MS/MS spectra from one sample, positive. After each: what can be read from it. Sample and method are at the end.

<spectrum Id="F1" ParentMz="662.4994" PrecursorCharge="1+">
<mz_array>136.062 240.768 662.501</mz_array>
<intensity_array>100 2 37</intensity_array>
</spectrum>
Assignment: Tentative composition C40H64N5O3+. Elutes at 21.7 min. Energy setting: 30.
Annotated peaks: 136.062 C5H6N5+; 662.501 C40H64N5O3+ precursor
Possible structures for C40H63N5O3 [M+H]+ (probability): 0.37 adenosylhopane, CC(CCC1OC(n2cnc3c(N)ncnc32)C(O)C1O)C1CCC2(C)C1CCC1(C)C2CCC2C3(C)CCCC(C)(C)C3CCC21C; 0.63 other

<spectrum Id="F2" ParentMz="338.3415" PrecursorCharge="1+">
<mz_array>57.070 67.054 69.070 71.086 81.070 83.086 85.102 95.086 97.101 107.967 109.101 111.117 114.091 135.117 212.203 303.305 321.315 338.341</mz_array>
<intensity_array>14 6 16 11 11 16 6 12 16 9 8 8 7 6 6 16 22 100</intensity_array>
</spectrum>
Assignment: Ion formula C22H44NO+; adduct and structure open. This scan alone may not settle the call. Elutes at 21.7 min. Energy setting: 30.
Annotated peaks: 57.070 C4H9+; 67.054 C5H7+; 69.070 C5H9+; 71.086 C5H11+; 81.070 C6H9+; 83.086 C6H11+; 85.102 C6H13+; 95.086 C7H11+; 97.101 C7H13+; 109.101 C8H13+; 111.117 C8H15+; 114.091 C6H12NO+; 135.117 C10H15+; 303.305 C22H39+ loss of H2O + NH3; 321.315 C22H41O+ loss of NH3; 338.341 C22H44NO+ precursor

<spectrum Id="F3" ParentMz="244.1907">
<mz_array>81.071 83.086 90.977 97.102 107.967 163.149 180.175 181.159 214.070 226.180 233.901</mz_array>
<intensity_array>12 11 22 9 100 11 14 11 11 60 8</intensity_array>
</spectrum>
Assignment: C13H26NO3+; most likely C13H25NO3 as [M+H]+. No structure assigned. Much of the strong signal is not assigned to this ion. Elutes at 21.7 min. Energy setting: 30.

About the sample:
Acquired on: Thermo Q Exactive Orbitrap
Study design: Mouse intestinal contents were profiled by untargeted metabolomics to see how enterotoxigenic Bacteroides fragilis and its toxin BFT change the gut metabolome.
This injection: run type: pooled QC; chromatography: Reversed phase; Thermo Hypersil GOLD aQ (100 x 2.1mm,1.9um); material: Feces
Title: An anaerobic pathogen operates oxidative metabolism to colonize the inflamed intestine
